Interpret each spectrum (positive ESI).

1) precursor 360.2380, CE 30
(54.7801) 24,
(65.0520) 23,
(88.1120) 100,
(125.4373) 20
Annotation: Ion formula probably C18H34NO6+. A better scan would help confirm this. Confidence 0.86. The spectrum may be mixed. It comes off at 1164 s.
Peak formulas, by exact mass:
  m/z 88.1120 C5H14N+

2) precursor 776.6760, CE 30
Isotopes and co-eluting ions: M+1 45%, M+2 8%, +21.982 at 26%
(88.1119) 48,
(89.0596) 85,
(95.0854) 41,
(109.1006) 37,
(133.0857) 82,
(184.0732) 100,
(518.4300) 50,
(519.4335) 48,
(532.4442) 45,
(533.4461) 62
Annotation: Low-mass fragments fit 133.0857 C6H13O3+, 109.1006 C8H13+, 95.0854 C7H11+, 89.0596 C4H9O2+, 88.1119 C5H14N+. Often a marker: 133.0857 (polyethylene glycol unit), 89.0596 (polyethylene glycol unit); isomers are possible. It comes off at 1164 s.

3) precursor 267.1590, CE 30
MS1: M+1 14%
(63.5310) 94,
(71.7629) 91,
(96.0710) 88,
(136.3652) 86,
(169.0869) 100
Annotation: Ion formula probably C15H23O4+. A better scan would help confirm this. Much of the strong signal is not assigned to this ion. It comes off at 1164 s.

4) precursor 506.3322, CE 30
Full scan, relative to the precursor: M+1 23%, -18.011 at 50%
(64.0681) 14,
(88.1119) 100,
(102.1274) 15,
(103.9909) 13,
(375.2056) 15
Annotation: Low-mass fragments fit 102.1274 C6H16N+, 88.1119 C5H14N+. It comes off at 1161 s.

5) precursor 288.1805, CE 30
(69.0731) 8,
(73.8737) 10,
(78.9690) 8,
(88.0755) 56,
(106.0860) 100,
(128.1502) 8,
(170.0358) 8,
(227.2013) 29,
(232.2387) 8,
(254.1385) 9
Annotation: Ranked ion formulas (unconfirmed): C14H26NO5+ (47% of fragment height). Assuming C14H26NO5+: fragments: 254.1385 C13H20NO4+, 106.0860 C4H12NO2+, 88.0755 C4H10NO+. The spectrum may be mixed. It comes off at 1163 s.

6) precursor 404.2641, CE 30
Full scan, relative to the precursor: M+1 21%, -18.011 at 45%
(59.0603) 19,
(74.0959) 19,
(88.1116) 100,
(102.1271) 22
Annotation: Ion formula probably C20H38NO7+. A better scan would help confirm this. Confidence 0.84. It comes off at 1164 s.
Peak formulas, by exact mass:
  m/z 74.0959 C4H12N+
  m/z 88.1116 C5H14N+
  m/z 102.1271 C6H16N+

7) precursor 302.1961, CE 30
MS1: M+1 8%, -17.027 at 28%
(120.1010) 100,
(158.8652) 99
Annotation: Ion formula probably C15H28NO5+. A better scan would help confirm this. Confidence 0.86. It comes off at 1162 s.
Peak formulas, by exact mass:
  m/z 120.1010 C5H14NO2+

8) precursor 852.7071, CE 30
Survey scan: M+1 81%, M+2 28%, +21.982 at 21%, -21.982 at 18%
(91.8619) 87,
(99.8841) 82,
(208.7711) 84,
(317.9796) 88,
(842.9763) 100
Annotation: Ion formula probably C54H94NO6+. A better scan would help confirm this. Much of the strong signal is not assigned to this ion. It comes off at 1164 s.

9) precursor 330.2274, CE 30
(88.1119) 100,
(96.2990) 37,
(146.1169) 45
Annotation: Ion formula C17H32NO5+; adduct and structure open. A better scan would help confirm this. Confidence 0.91. The spectrum may be mixed. It comes off at 1164 s.
Peak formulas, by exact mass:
  m/z 88.1119 C5H14N+
  m/z 146.1169 C7H16NO2+

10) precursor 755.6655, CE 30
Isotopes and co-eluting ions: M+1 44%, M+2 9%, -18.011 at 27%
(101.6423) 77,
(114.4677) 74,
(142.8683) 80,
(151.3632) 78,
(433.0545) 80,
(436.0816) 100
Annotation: Ion formula probably C48H87N2O4+. This ion alone may not settle the call. Much of the strong signal is not assigned to this ion. It comes off at 1163 s.

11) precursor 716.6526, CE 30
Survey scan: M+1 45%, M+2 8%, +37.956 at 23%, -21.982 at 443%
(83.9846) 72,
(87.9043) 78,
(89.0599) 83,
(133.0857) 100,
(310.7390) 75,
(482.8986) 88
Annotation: Probably Cer 44:1;O3, C44H87NO4, as [M+Na]+. This ion alone may not settle the call. Confidence 0.87. It comes off at 1164 s.
Peak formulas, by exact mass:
  m/z 83.9846 C3O3+•

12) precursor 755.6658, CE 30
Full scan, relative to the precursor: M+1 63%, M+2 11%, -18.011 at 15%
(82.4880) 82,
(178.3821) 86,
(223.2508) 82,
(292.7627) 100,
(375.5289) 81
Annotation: Ion formula probably C48H87N2O4+. This ion alone may not settle the call. Much of the strong signal is not assigned to this ion. It comes off at 1161 s.

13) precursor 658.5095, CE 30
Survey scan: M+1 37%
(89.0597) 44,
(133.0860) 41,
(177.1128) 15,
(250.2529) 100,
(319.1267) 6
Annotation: Ion formula C33H72NO11+; adduct and structure open. Likely class: Organooxygen compounds. A better scan would help confirm this. Confidence 0.93. It comes off at 1163 s.
Peak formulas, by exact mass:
  m/z 89.0597 C4H9O2+
  m/z 133.0860 C6H13O3+
  m/z 177.1128 C8H17O4+
  m/z 250.2529 C17H32N+

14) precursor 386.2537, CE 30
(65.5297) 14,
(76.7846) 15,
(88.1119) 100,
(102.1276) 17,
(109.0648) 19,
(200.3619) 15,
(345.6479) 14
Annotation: Ion formula probably C20H36NO6+. A better scan would help confirm this. Confidence 0.82. The spectrum may be mixed. It comes off at 1166 s.
Peak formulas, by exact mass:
  m/z 88.1119 C5H14N+
  m/z 102.1276 C6H16N+
  m/z 109.0648 C7H9O+

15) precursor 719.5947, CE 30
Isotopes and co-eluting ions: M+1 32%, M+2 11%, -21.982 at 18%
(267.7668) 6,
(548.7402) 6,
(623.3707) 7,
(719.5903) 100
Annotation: Ion formula probably C46H80NaO4+. This ion alone may not settle the call. It comes off at 1161 s.

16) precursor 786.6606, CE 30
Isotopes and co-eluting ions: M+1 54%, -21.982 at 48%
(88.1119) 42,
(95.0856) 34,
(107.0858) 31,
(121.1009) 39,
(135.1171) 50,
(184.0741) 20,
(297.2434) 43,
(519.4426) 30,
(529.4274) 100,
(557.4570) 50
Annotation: Ion formula C49H88NO6+; adduct and structure open. Confidence 1.00. It comes off at 1165 s.
Peak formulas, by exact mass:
  m/z 95.0856 C7H11+
  m/z 107.0858 C8H11+
  m/z 121.1009 C9H13+
  m/z 135.1171 C10H15+
  m/z 557.4570 C36H61O4+

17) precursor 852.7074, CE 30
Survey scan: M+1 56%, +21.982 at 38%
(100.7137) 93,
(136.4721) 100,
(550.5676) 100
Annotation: Ion formula probably C54H94NO6+. A better scan would help confirm this. Much of the strong signal is not assigned to this ion. It comes off at 1166 s.

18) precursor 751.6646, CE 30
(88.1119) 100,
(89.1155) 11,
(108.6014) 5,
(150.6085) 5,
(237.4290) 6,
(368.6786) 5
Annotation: Ion formula probably C46H88NO6+. The selected precursor is its M+1 isotope peak. Confidence 0.81. The spectrum may be mixed. It comes off at 1165 s.

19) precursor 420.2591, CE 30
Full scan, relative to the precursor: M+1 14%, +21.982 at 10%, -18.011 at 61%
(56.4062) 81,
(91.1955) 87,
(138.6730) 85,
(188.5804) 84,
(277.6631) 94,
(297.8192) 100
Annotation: Ion formula probably C20H38NO8+. A better scan would help confirm this. Much of the strong signal is not assigned to this ion. It comes off at 1165 s.

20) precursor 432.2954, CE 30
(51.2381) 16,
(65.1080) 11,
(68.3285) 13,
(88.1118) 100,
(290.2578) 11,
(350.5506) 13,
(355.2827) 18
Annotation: Ion formula probably C22H42NO7+. A better scan would help confirm this. Confidence 0.71. The spectrum may be mixed. It comes off at 1164 s.
Peak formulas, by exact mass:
  m/z 88.1118 C5H14N+
  m/z 355.2827 C21H39O4+ (CH3NO3 lost)

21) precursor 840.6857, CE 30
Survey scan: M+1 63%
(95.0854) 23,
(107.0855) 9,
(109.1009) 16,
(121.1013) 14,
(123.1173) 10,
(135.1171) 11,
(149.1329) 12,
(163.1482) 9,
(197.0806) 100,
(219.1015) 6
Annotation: Low-mass fragments fit 163.1482 C12H19+, 135.1171 C10H15+, 121.1013 C9H13+, 109.1009 C8H13+, 107.0855 C8H11+, 95.0854 C7H11+. It comes off at 1165 s.

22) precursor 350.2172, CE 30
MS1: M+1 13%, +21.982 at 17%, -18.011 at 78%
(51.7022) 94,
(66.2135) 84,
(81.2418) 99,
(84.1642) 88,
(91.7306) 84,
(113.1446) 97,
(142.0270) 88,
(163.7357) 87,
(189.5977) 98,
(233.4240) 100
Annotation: Ion formula probably C16H32NO7+. This ion alone may not settle the call. Much of the strong signal is not assigned to this ion. It comes off at 1164 s.

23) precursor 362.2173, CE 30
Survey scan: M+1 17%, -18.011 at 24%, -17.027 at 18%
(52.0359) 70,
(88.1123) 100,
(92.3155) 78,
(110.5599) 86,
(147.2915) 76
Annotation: Ion formula probably C17H32NO7+. A better scan would help confirm this. Much of the strong signal is not assigned to this ion. It comes off at 1165 s.

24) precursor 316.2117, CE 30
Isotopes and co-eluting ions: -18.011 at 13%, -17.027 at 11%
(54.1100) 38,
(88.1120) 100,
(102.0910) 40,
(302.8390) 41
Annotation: Ion formula probably C16H30NO5+. Confidence 0.64. It comes off at 1166 s.
Peak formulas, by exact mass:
  m/z 88.1120 C5H14N+
  m/z 102.0910 C5H12NO+

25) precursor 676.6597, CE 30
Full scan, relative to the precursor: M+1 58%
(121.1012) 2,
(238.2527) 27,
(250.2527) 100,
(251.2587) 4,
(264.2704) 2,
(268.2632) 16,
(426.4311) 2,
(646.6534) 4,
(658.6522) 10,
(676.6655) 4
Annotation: Tentatively the lipid Cer 44:2;O2 (C44H85NO3, [M+H]+). Confidence 0.58. It comes off at 1163 s.
Peak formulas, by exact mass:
  m/z 238.2527 C16H32N+
  m/z 250.2527 C17H32N+
  m/z 268.2632 C17H34NO+
  m/z 676.6655 C44H86NO3+ precursor

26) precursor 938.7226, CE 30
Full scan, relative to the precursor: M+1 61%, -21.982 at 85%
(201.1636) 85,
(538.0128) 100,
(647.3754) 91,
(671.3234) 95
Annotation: Ion formula C61H96NO6+; adduct and structure open. A better scan would help confirm this. Much of the strong signal is not assigned to this ion. It comes off at 1161 s.

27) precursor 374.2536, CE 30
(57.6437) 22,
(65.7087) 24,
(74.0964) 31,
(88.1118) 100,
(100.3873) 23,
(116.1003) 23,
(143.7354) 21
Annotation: Ion formula probably C19H36NO6+. A better scan would help confirm this. Confidence 0.84. The spectrum may be mixed. It comes off at 1166 s.
Peak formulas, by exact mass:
  m/z 74.0964 C4H12N+
  m/z 88.1118 C5H14N+

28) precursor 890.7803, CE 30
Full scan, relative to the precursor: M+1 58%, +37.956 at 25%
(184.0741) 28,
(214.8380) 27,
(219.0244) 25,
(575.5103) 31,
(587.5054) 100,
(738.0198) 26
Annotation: Ion formula C55H104NO7+; adduct and structure open. A better scan would help confirm this. It comes off at 1164 s.

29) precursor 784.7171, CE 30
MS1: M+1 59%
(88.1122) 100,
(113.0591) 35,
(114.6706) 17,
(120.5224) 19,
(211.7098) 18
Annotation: Ion formula probably C51H94NO4+. A better scan would help confirm this. Confidence 0.73. It comes off at 1161 s.
Peak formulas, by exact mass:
  m/z 113.0591 C6H9O2+

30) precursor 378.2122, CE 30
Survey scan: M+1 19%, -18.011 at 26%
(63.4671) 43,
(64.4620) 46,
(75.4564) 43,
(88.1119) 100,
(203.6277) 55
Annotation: Ion formula probably C17H32NO8+. A better scan would help confirm this. Much of the strong signal is not assigned to this ion. It comes off at 1165 s.

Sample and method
Organism: Caenorhabditis elegans
Instrument: Thermo Orbitrap ID-X Tribrid
Medium: NGM plates with OP50, 51 mM NaCl
Material: whole worms (day 1 adults)
Genotype: osm-8(dr170) mutant
Method: positive mode lipidomics, C18
Time: day 1 adult
This injection: sample source: C.Elegans tissue
Dataset: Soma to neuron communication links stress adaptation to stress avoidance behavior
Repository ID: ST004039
